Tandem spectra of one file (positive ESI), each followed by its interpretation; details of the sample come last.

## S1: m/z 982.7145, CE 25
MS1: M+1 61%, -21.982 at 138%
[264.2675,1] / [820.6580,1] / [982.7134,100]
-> Composition C53H101NNaO13+; not identified further. This ion alone may not settle the call. Retention 798 s.

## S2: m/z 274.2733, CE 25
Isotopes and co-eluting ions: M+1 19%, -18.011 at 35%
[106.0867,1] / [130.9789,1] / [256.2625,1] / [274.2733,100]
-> Composition C16H36NO2+; not identified further. Retention 791 s.

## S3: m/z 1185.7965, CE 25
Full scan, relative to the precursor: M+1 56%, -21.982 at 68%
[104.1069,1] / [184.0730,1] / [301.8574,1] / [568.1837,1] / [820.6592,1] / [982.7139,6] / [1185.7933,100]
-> [M+Na]+ of C61H114N2O18; a weak lead is GA2 d18:1/23:0, CCCCCCCCCCCCCC=CC(O)C(COC1OC(CO)C(OC2OC(CO)C(OC3OC(CO)C(O)C(O)C3NC(C)=O)C(O)C2O)C(O)C1O)NC(=O)CCCCCCCCCCCCCCCCCCCCCC or something close to it. Likely class: Sphingolipids. This ion alone may not settle the call. Retention 774 s.
Peak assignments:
104.1069 C5H14NO+
184.0730 C10H11NNaO+
982.7139 C53H101NNaO13+
1185.7933 precursor

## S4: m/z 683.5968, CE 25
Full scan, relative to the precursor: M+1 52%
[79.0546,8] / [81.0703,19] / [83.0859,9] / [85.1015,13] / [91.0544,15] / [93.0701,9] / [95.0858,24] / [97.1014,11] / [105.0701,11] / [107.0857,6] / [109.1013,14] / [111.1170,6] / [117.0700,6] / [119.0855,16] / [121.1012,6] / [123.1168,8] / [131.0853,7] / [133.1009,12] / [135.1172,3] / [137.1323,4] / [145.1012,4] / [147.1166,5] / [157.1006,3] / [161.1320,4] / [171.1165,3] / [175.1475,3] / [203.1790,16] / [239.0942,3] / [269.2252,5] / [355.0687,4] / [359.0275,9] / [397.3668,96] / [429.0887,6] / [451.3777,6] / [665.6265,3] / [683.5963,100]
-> Formula candidates: C45H79O4+ (score 0.84, explains 92%). Top candidate: [M+H]+ of C45H78O4. Under C45H79O4+: assigned ions: 451.3777 C28H51O4+, 397.3668 C25H49O3+, 203.1790 C15H23+, 147.1166 C11H15+, 145.1012 C11H13+, 137.1323 C10H17+, 133.1009 C10H13+, 131.0853 C10H11+, 123.1168 C9H15+, 121.1012 C9H13+, 119.0855 C9H11+, 117.0700 C9H9+, 111.1170 C8H15+, 109.1013 C8H13+, 107.0857 C8H11+, 105.0701 C8H9+, 97.1014 C7H13+, 95.0858 C7H11+, 93.0701 C7H9+, 91.0544 C7H7+, 85.1015 C6H13+, 83.0859 C6H11+, 81.0703 C6H9+, 79.0546 C6H7+. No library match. Retention 789 s.

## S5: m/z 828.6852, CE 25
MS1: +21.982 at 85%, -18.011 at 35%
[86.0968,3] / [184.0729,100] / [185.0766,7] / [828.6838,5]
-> C48H95NO7P+; most likely C48H94NO7P as [M+H]+. No structure assigned. A better scan would help confirm this. Retention 804 s.
Peak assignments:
184.0729 C5H15NO4P+
828.6838 precursor

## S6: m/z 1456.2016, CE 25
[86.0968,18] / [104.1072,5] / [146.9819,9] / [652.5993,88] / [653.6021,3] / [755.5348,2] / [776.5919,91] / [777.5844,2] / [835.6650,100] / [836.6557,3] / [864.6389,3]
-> Low-mass fragments fit 104.1072 C5H14NO+, 86.0968 C5H12N+. Formula: undetermined. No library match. Retention 774 s.

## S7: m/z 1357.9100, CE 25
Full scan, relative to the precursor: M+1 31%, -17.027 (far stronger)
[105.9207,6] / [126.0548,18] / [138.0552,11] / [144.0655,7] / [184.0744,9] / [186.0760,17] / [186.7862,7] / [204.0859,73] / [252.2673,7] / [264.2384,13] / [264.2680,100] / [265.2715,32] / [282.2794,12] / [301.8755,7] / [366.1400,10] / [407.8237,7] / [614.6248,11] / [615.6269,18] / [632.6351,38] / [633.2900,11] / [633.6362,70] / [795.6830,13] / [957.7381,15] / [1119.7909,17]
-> [M+NH4]+ of C68H126N2O23; a weak lead is CCCCCCCCCCCCCC=CC(O)C(COC1OC(CO)C(OC2OC(CO)C(O)C(OC3OC(CO)C(OC4OC(CO)C(O)C(O)C4O)C(O)C3NC(C)=O)C2O)C(O)C1O)NC(=O)CCCCCCCCCCCCCCCCCCCCCCC or something close to it. What was isolated is the M+1 isotope of that ion. Retention 790 s.

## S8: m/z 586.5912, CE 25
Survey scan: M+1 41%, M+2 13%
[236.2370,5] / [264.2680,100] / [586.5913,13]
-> C40H76NO+; most likely C40H79NO3 as [M+H-2H2O]+. No structure assigned. Likely class: Sphingolipids. Retention 747 s.
Peak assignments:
236.2370 C16H30N+
264.2680 C18H34N+
586.5913 precursor

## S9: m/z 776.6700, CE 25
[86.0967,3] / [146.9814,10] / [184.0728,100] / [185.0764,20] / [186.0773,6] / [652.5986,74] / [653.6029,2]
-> Lipid SM 39:0;O2 (C44H91N2O6P, [M+H]+); chains and positions are not fixed. What was isolated is the M+1 isotope of that ion. The spectrum may be mixed. Retention 758 s.

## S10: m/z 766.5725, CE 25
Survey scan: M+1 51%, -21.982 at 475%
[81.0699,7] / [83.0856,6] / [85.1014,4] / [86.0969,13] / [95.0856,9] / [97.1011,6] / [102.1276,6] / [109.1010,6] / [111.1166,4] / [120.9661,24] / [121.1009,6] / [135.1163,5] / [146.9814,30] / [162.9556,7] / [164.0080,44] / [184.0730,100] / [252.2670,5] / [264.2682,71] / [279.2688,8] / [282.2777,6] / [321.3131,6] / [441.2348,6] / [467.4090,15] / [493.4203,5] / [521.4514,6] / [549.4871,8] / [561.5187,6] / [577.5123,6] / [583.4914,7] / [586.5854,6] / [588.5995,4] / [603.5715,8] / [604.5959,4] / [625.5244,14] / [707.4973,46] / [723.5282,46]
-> Composition C44H81NO7P+; not identified further. A better scan would help confirm this. Retention 777 s.

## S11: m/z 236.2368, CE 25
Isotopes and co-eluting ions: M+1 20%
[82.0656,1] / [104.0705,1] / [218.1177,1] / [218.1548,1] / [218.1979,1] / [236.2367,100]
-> Best ion formula, uncertain: C16H30N+. Retention 782 s.

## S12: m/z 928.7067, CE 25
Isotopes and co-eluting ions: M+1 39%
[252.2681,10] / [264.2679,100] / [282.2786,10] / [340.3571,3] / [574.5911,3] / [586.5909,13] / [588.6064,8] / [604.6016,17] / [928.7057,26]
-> A weak lead: Hex2Cer 40:1;O2, C52H99NO13, [M+H-H2O]+. Retention 760 s.
Peak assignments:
252.2681 C17H34N+
264.2679 C18H34N+
282.2786 C18H36NO+
586.5909 C40H76NO+
588.6064 C40H78NO+
604.6016 C40H78NO2+
928.7057 precursor

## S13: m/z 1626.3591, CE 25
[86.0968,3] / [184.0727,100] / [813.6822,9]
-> Lipid SM 42:2;O2 (C47H93N2O6P, [2M+H]+); chains and positions are not fixed. This ion alone may not settle the call. Retention 760 s.

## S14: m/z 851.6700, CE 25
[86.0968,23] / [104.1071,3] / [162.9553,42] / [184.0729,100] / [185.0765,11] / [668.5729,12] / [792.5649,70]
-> A weak lead: PC O-42:5, C50H92NO7P, [M+H]+. What was isolated is the M+1 isotope of that ion. Retention 766 s.

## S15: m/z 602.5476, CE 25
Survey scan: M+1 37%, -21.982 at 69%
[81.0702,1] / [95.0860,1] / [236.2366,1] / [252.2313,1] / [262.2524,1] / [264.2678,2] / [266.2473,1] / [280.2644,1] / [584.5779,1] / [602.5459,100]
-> Composition C37H73NNaO3+; not identified further. Likely class: Sphingolipids. This ion alone may not settle the call. Retention 749 s.
Peak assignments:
81.0702 C6H9+
95.0860 C7H11+
236.2366 C16H30N+
262.2524 C18H32N+
266.2473 C17H32NO+
280.2644 C18H34NO+
602.5459 precursor

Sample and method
Sample origin: Homo sapiens
Acquired on: ABI Sciex 6600 TripleTOF
Strain: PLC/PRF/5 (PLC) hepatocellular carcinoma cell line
Genotype: wild type
Material: Cultured cells
Sample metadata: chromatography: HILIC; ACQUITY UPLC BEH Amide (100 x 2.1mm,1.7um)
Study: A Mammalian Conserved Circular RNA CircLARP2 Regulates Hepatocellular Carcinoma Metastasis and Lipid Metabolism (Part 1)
